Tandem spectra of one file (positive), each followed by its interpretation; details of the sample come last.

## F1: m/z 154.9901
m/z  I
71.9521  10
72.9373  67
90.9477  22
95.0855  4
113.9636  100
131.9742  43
Likely inorganic or metal-containing ion. Elutes at 4.9 min.

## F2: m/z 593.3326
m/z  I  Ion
124.0757  11  C7H10NO+
180.1018  100  C10H14NO2+
303.1698  41  C17H23N2O3+
Tentatively Urobilinogen, CCC1=C(C)C(Cc2[nH]c(Cc3[nH]c(CC4NC(=O)C(C)=C4CC)c(C)c3CCC(=O)O)c(CCC(=O)O)c2C)NC1=O (C33H44N4O6, [M+H]+). Likely class: Tetrapyrroles and derivatives. Elutes at 5.0 min.
Possible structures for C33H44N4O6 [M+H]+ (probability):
  Urobilinogen, CCC1=C(C)C(Cc2[nH]c(Cc3[nH]c(CC4NC(=O)C(C)=C4CC)c(C)c3CCC(=O)O)c(CCC(=O)O)c2C)NC1=O: 62%
  CCC1=C(C)C(Cc2[nH]c(Cc3[nH]c(CC4NC(=O)C(CC)=C4C)c(C)c3CCC(=O)O)c(CCC(=O)O)c2C)NC1=O: 6%
  none of these: 32%

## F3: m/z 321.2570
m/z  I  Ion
69.0701  4  C5H9+
81.0700  5  C6H9+
95.0856  5  C7H11+
105.0700  5  C8H9+
121.1014  2  C9H13+
145.1014  2  C11H13+
149.1324  3  C11H17+
159.1168  10  C12H15+
173.1330  3  C13H17+
185.1329  2  C14H17+
197.1327  3  C15H17+
211.1482  8  C16H19+
213.1637  5  C16H21+
225.1641  5  C17H21+ (loss of C7H12)
251.1788  2  C19H23+ (loss of C5H10)
265.1948  8  C20H25+ (loss of C4H8)
279.2109  2  C21H27+ (loss of C3H6)
321.2577  100  C24H33+ (precursor)
Best ion formula, uncertain: C24H33+. This scan alone may not settle the call. Elutes at 5.1 min.

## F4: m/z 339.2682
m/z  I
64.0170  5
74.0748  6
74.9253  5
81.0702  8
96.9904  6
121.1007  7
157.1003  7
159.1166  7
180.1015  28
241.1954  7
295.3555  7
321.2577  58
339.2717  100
Mass differences fit H2O to 321.2577. Fragments with one fitting formula: 159.1166 C12H15+, 121.1007 C9H13+, 81.0702 C6H9+. Formula: undetermined. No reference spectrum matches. Elutes at 5.2 min.

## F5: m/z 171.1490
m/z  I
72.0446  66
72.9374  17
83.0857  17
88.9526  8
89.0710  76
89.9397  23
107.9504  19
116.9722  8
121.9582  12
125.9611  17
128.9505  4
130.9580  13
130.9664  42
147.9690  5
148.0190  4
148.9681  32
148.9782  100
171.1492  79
Best ion formula, uncertain: C9H19N2O+. Elutes at 5.3 min.

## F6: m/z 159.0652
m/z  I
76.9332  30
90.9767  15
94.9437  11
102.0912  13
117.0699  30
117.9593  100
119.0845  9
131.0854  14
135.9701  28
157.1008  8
Likely inorganic or metal-containing ion. This scan alone may not settle the call. Elutes at 5.3 min.

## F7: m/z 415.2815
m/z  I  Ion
80.0131  2
80.9483  4
109.1013  3  C8H13+
114.8430  2
119.0859  12  C9H11+
223.7480  2
397.2698  6  C24H38NaO3+ (loss of H2O)
415.2804  100  C24H40NaO4+ (precursor)
[M+Na]+ of C24H40O4; a weak lead is Deoxycholic acid, CC(CCC(=O)O)C1CCC2C3CCC4CC(O)CCC4(C)C3CC(O)C12C or something close to it. Elutes at 5.3 min.
Possible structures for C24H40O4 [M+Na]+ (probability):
  Deoxycholic acid, CC(CCC(=O)O)C1CCC2C3CCC4CC(O)CCC4(C)C3CC(O)C12C: 25%
  Isodeoxycholic acid, CC(CCC(=O)O)C1CCC2C3C(O)CC4CCCCC4(C)C3CC(O)C12C: 10%
  Hyodeoxycholic acid, CC(CCC(=O)O)C1CCC2C3CC(O)C4CC(O)CCC4(C)C3CCC12C: 7%
  CCCCC1(C(O)C=CC2CCC(=O)C2CCCCCCCC(=O)O)CCC1: 6%
  ChenoDeoxyCholic acid, CC(CCC(=O)O)C1CCC2C3C(O)CC4CC(O)CCC4(C)C3CCC12C: 6%
  none of these: 46%

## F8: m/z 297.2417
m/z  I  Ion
67.0546  60  C5H7+
69.0701  35  C5H9+
81.0700  88  C6H9+
83.0856  22  C6H11+
85.0649  24  C5H9O+
93.0697  16  C7H9+
95.0855  100  C7H11+
97.1011  17  C7H13+
107.0856  24  C8H11+
109.1011  52  C8H13+
121.1013  25  C9H13+
123.1168  33  C9H15+
133.1010  18  C10H13+
135.1170  27  C10H15+
147.1168  17  C11H15+
261.2209  25  C18H29O+ (loss of 2 H2O)
279.2315  60  C18H31O2+ (loss of H2O)
297.2432  41  C18H33O3+ (precursor)
A weak lead: FA 18:1;O2, C18H34O4, [M+H-H2O]+. Elutes at 5.3 min.

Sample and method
Source: Rattus
MS platform: Q Exactive
Preparation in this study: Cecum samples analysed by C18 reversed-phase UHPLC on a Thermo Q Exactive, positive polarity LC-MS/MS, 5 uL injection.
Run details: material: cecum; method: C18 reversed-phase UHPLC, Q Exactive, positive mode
Data set: SEED - Rat Cecum
Accession: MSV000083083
